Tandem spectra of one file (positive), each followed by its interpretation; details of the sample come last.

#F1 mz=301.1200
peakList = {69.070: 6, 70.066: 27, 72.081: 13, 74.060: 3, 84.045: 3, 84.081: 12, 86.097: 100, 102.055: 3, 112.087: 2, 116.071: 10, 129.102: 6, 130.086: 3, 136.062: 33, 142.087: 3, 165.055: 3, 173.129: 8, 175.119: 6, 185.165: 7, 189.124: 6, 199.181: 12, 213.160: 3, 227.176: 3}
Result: Small ions: 116.071 C5H10NO2+, 86.097 C5H12N+, 84.081 C5H10N+, 72.081 C4H10N+, 70.066 C4H8N+, 69.070 C5H9+. Commonly read as 86.097 (leucine or isoleucine immonium), 70.066 (proline immonium), though other structures fit. No formula scored well. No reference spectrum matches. Eluted at 1.0 min.

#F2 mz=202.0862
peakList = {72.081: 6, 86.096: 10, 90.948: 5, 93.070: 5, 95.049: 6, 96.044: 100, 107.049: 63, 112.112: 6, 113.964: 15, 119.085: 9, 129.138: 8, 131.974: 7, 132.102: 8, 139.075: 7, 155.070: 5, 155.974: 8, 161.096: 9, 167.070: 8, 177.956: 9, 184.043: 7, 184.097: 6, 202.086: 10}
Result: Best ion formula, uncertain: C12H12NO2+. Estimated probability 0.69. Eluted at 1.1 min.
Fragment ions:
- 93.070: C7H9+
- 95.049: C6H7O+
- 96.044: C5H6NO+
- 107.049: C7H7O+ loss of C5H5NO
- 119.085: C9H11+ loss of C3HNO2
- 202.086: C12H12NO2+ (precursor)
Chance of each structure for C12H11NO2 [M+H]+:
- 4-(pyridin-3-yloxymethyl)phenol, Oc1ccc(COc2cccnc2)cc1 0.21
- 1-[(4-hydroxyphenyl)methyl]pyridin-4-one, O=c1ccn(Cc2ccc(O)cc2)cc1 0.05
- not listed 0.74

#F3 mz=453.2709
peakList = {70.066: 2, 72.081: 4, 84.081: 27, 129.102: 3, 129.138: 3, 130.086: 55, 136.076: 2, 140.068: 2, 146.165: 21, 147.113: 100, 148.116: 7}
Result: Small ions: 146.165 C7H20N3+, 84.081 C5H10N+. Commonly read as 84.081 (lysine or pipecolate immonium), though other structures fit. Ranked ion formulas (unconfirmed): C22H37N4O6+ (score 0.13, explains 82%). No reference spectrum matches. Eluted at 1.0 min.

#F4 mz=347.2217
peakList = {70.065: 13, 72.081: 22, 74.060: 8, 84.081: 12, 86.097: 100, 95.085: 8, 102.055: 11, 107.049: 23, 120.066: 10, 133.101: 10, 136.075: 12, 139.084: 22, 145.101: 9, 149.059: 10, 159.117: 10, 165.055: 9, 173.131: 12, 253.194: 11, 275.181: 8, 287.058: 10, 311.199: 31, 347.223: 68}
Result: Precursor loses 2 H2O to 311.199. Small ions: 159.117 C12H15+, 145.101 C11H13+, 133.101 C10H13+, 120.066 C4H10NO3+, 102.055 C4H8NO2+, 95.085 C7H11+, 86.097 C5H12N+, 84.081 C5H10N+, 74.060 C3H8NO+, 72.081 C4H10N+, 70.065 C4H8N+. Commonly read as 86.097 (leucine or isoleucine immonium), though other structures fit. No formula scored well. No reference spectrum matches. Eluted at 1.1 min.

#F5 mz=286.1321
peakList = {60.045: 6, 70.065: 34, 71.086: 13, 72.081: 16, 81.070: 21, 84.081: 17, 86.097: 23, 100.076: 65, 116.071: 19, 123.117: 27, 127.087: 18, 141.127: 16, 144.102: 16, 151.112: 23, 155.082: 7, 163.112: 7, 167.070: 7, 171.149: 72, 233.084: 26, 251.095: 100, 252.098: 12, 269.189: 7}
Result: Precursor loses H2O + NH3 to 251.095. Small ions: 127.087 C6H11N2O+, 123.117 C9H15+, 116.071 C5H10NO2+, 86.097 C5H12N+, 84.081 C5H10N+, 81.070 C6H9+, 72.081 C4H10N+, 71.086 C5H11+, 70.065 C4H8N+, 60.045 C2H6NO+. Commonly read as 86.097 (leucine or isoleucine immonium), 84.081 (lysine or pipecolate immonium), 70.065 (proline immonium), though other structures fit. No formula scored well. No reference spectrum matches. Eluted at 1.3 min.

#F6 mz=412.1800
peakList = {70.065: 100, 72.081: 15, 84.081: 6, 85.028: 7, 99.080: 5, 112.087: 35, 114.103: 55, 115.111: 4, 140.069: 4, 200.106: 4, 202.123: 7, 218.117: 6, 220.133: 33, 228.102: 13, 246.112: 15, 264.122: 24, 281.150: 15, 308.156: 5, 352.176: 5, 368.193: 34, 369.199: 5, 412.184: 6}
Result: Small ions: 85.028 C4H5O2+, 84.081 C5H10N+, 72.081 C4H10N+, 70.065 C4H8N+. Commonly read as 70.065 (proline immonium), though other structures fit. No formula scored well. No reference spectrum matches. Eluted at 1.3 min.

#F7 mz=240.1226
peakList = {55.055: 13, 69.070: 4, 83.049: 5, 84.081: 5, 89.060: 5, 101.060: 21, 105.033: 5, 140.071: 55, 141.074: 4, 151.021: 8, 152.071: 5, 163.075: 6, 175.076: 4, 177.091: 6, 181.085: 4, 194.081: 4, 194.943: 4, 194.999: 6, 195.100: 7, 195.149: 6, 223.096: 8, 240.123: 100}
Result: Best ion formula, uncertain: C12H18NO4+. Estimated probability 0.80. Eluted at 1.1 min.
Fragment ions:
- 55.055: C4H7+
- 69.070: C5H9+
- 83.049: C5H7O+
- 84.081: C5H10N+
- 89.060: C4H9O2+
- 101.060: C5H9O2+
- 105.033: C7H5O+
- 140.071: C7H10NO2+
- 152.071: C8H10NO2+ loss of C4H8O2
- 163.075: C10H11O2+ loss of C2H7NO2
- 175.076: C11H11O2+ loss of CH7NO2
- 177.091: C11H13O2+ loss of CH5NO2
- 181.085: C10H13O3+ loss of C2H5NO
- 194.081: C10H12NO3+ loss of C2H6O
- 195.100: C11H15O3+ loss of CH3NO
- 223.096: C12H15O4+ loss of NH3
- 240.123: C12H18NO4+ (precursor)

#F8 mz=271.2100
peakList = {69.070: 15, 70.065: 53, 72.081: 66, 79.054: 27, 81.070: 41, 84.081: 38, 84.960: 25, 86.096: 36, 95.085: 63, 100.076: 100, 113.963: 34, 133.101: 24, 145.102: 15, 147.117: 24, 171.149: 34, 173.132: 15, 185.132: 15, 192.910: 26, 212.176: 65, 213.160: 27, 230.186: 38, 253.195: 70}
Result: Small ions: 95.085 C7H11+, 86.096 C5H12N+, 81.070 C6H9+, 72.081 C4H10N+, 70.065 C4H8N+, 69.070 C5H9+. Commonly read as 86.096 (leucine or isoleucine immonium), 70.065 (proline immonium), though other structures fit. No formula scored well. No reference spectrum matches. Eluted at 1.1 min.

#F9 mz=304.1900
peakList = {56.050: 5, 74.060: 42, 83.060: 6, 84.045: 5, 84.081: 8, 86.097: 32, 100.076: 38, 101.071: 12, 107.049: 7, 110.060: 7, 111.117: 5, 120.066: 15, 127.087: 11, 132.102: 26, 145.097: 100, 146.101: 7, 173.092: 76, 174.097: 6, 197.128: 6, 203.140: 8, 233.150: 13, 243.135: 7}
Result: Small ions: 120.066 C4H10NO3+, 111.117 C8H15+, 101.071 C4H9N2O+, 86.097 C5H12N+, 84.081 C5H10N+, 83.060 C4H7N2+, 74.060 C3H8NO+. Commonly read as 86.097 (leucine or isoleucine immonium), though other structures fit. No formula scored well. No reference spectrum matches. Eluted at 1.0 min.

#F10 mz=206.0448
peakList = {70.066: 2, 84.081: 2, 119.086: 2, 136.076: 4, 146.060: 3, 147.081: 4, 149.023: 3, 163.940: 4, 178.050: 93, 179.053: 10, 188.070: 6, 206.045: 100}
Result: [M+H]+ of C10H7NO4; best candidate, uncertain: xanthurenic acid, O=C(O)c1cc(O)c2cccc(O)c2n1. Estimated probability 0.67. Eluted at 1.1 min.
Fragment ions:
- 178.050: C9H8NO3+ loss of CO
- 206.045: C10H8NO4+ (precursor)
Chance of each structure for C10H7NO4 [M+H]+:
- xanthurenic acid, O=C(O)c1cc(O)c2cccc(O)c2n1 0.67
- not listed 0.33

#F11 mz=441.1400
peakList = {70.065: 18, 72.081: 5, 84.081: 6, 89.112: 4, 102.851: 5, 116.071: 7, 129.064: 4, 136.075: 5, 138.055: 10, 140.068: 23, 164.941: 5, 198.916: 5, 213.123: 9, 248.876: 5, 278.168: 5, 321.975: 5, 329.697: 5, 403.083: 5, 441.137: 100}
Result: Small ions: 116.071 C5H10NO2+, 84.081 C5H10N+, 72.081 C4H10N+, 70.065 C4H8N+. Commonly read as 84.081 (lysine or pipecolate immonium), 70.065 (proline immonium), though other structures fit. Ranked ion formulas (unconfirmed): C17H27N2NaO8P+ (score 0.14, explains 62%). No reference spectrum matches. Eluted at 1.2 min.

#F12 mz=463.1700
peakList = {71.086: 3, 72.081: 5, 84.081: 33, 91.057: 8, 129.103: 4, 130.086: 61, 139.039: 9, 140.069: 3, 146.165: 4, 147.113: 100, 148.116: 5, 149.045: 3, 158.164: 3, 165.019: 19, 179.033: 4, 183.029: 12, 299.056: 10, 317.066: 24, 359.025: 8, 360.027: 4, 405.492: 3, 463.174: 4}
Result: Small ions: 147.113 C6H15N2O2+, 84.081 C5H10N+. Commonly read as 84.081 (lysine or pipecolate immonium), though other structures fit. No formula scored well. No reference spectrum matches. Eluted at 1.0 min.

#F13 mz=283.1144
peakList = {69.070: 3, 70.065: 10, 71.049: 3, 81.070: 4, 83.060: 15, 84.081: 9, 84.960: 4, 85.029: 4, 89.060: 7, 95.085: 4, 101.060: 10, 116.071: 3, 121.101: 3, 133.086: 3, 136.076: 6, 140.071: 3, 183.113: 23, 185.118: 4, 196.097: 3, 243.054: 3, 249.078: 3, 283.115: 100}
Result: Ranked ion formulas (unconfirmed): C10H23N2O3S2+ (score 0.61, explains 84%); C10H15N6O4+ (score 0.12, explains 80%). Top candidate: [M+H]+ of C10H22N2O3S2. Assuming C10H23N2O3S2+: assigned ions: 183.113 C9H15N2O2+, 140.071 C7H10NO2+, 136.076 C8H10NO+, 133.086 C6H13O3+, 116.071 C5H10NO2+, 101.060 C5H9O2+, 95.085 C7H11+, 89.060 C4H9O2+, 85.029 C4H5O2+, 84.081 C5H10N+, 83.060 C4H7N2+, 81.070 C6H9+, 71.049 C4H7O+, 70.065 C4H8N+, 69.070 C5H9+. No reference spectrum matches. Eluted at 1.1 min.

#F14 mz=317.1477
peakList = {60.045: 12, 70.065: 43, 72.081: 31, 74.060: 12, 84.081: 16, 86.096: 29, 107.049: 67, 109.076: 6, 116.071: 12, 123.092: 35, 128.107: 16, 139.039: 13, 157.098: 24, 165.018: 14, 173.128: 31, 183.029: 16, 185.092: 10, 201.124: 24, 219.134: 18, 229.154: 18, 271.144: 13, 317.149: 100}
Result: [M+Na]+ of C15H22N2O4; a weak lead is H-Leu-Tyr-OH, CC(C)CC(N)C(=O)NC(Cc1ccc(O)cc1)C(=O)O or something close to it. Another ion of the same compound would help confirm this. Estimated probability 0.62. Eluted at 1.3 min.
Fragment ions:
- 60.045: C2H6NO+
- 70.065: C4H8N+
- 72.081: C4H10N+
- 74.060: C3H8NO+
- 84.081: C5H10N+
- 86.096: C5H12N+
- 107.049: C7H7O+
- 109.076: C6H9N2+
- 116.071: C5H10NO2+
- 123.092: C7H11N2+
- 128.107: C7H14NO+
- 139.039: C7H7O3+
- 157.098: C7H13N2O2+
- 165.018: C8H5O4+
- 173.128: C8H17N2O2+
- 185.092: C8H13N2O3+
- 201.124: C9H17N2O3+
- 229.154: C11H21N2O3+ loss of C4HNaO
- 317.149: C15H22N2NaO4+ (precursor)

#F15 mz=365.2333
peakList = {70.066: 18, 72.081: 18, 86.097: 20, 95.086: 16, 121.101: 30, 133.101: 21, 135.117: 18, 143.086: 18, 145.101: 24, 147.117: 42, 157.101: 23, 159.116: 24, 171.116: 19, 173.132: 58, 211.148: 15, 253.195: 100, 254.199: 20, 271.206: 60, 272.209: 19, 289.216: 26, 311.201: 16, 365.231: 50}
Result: Precursor loses 3 H2O to 311.201. Small ions: 173.132 C13H17+, 171.116 C13H15+, 159.116 C12H15+, 157.101 C12H13+, 147.117 C11H15+, 145.101 C11H13+, 143.086 C11H11+, 135.117 C10H15+, 133.101 C10H13+, 95.086 C7H11+, 86.097 C5H12N+, 72.081 C4H10N+, 70.066 C4H8N+. Commonly read as 86.097 (leucine or isoleucine immonium), 70.066 (proline immonium), though other structures fit. Ranked ion formulas (unconfirmed): C22H29N4O+ (score 0.44, explains 91%). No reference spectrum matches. Eluted at 1.1 min.

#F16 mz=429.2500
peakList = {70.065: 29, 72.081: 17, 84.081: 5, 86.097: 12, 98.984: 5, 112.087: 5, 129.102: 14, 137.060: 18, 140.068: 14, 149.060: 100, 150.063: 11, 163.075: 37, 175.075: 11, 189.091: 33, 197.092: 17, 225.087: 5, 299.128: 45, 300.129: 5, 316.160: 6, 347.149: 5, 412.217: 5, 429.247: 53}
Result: Small ions: 86.097 C5H12N+, 84.081 C5H10N+, 72.081 C4H10N+, 70.065 C4H8N+. Commonly read as 70.065 (proline immonium), though other structures fit. No formula scored well. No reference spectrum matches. Eluted at 1.1 min.

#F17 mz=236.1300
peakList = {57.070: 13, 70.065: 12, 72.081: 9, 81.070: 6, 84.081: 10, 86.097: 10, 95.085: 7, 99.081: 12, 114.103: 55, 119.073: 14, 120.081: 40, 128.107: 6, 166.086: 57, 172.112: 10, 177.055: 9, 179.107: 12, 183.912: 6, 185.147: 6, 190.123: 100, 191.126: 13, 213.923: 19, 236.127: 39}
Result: Small ions: 172.112 C12H14N+, 120.081 C8H10N+, 95.085 C7H11+, 86.097 C5H12N+, 84.081 C5H10N+, 81.070 C6H9+, 72.081 C4H10N+, 70.065 C4H8N+, 57.070 C4H9+. Commonly read as 120.081 (phenylalanine immonium), though other structures fit. No formula scored well. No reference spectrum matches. Eluted at 1.0 min.

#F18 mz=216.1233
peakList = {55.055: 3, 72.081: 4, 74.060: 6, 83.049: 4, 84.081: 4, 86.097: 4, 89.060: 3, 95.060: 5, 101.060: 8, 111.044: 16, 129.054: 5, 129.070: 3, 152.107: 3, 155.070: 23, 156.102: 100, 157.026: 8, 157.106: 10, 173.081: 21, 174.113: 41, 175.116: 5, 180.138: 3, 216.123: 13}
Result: Ion C10H18NO4+, likely [M+H]+ of C10H17NO4; structure open. Estimated probability 0.87. Eluted at 1.0 min.
Fragment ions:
- 72.081: C4H10N+
- 74.060: C3H8NO+
- 101.060: C5H9O2+
- 111.044: C6H7O2+
- 129.054: C6H9O3+ loss of C4H9NO
- 155.070: C8H11O3+ loss of C2H7NO
- 156.102: C8H14NO2+ loss of C2H4O2
- 173.081: C8H13O4+ loss of C2H5N
- 174.113: C8H16NO3+ loss of C2H2O
- 216.123: C10H18NO4+ (precursor)

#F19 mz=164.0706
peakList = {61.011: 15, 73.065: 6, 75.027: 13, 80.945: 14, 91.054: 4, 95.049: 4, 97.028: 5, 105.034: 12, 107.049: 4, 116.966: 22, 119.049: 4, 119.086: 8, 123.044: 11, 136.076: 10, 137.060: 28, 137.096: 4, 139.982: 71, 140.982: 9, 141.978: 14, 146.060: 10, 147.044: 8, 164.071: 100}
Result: Best ion formula, uncertain: C9H10NO2+. A better scan would help confirm this. Eluted at 1.3 min.

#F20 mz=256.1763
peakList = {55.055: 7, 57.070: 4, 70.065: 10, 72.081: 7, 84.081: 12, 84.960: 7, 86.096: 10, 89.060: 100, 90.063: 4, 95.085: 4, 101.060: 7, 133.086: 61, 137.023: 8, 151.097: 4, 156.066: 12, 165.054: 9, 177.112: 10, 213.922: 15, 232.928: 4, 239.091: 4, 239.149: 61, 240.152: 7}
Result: Likely pentaethylene glycol, OCCOCCOCCOCCOCCO (C10H22O6, [M+NH4]+). Likely class: Organooxygen compounds. Estimated probability 0.85. Eluted at 1.0 min.
Fragment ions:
- 55.055: C4H7+
- 89.060: C4H9O2+ (*CCOCCO)
- 101.060: C5H9O2+
- 133.086: C6H13O3+ (*CCOCCOCCO)
- 177.112: C8H17O4+ (*CCOCCOCCOCCO)
- 239.149: C10H23O6+ loss of NH3
Chance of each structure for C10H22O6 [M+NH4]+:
- pentaethylene glycol, OCCOCCOCCOCCOCCO 0.85
- not listed 0.15

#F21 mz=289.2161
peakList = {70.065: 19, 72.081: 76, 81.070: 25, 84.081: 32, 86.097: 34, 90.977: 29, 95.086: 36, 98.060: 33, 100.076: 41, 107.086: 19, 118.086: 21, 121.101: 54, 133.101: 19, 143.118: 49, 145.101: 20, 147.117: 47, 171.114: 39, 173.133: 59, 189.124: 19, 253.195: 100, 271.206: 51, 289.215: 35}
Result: Precursor loses H2O to 271.206, 2 H2O to 253.195. Small ions: 173.133 C13H17+, 147.117 C11H15+, 145.101 C11H13+, 133.101 C10H13+, 107.086 C8H11+, 95.086 C7H11+, 86.097 C5H12N+, 84.081 C5H10N+, 81.070 C6H9+, 72.081 C4H10N+, 70.065 C4H8N+. Commonly read as 86.097 (leucine or isoleucine immonium), 84.081 (lysine or pipecolate immonium), 70.065 (proline immonium), though other structures fit. No formula scored well. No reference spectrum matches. Eluted at 1.1 min.

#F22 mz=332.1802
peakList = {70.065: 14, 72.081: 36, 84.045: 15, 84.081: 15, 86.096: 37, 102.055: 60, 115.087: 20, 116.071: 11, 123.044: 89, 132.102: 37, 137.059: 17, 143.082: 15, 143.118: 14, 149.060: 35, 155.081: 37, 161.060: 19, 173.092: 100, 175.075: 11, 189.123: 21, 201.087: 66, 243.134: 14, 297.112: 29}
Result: Ion C14H26N3O6+, likely [M+H]+ of C14H25N3O6; structure open. Estimated probability 0.71. Eluted at 1.1 min.
Fragment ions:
- 70.065: C4H8N+
- 72.081: C4H10N+
- 84.045: C4H6NO+
- 84.081: C5H10N+
- 86.096: C5H12N+
- 102.055: C4H8NO2+
- 115.087: C5H11N2O+
- 116.071: C5H10NO2+
- 123.044: C7H7O2+
- 132.102: C6H14NO2+
- 137.059: C8H9O2+
- 143.082: C6H11N2O2+
- 143.118: C7H15N2O+
- 149.060: C9H9O2+
- 155.081: C7H11N2O2+
- 161.060: C10H9O2+
- 173.092: C7H13N2O3+
- 175.075: C11H11O2+
- 189.123: C8H17N2O3+
- 201.087: C8H13N2O4+
- 243.134: C11H19N2O4+ loss of C3H7NO2

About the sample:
Organism: Rattus norvegicus
MS platform: Q Exactive
Material: feces
Dataset: ONR RatStudy
Keywords: Sleep Deprivation
MassIVE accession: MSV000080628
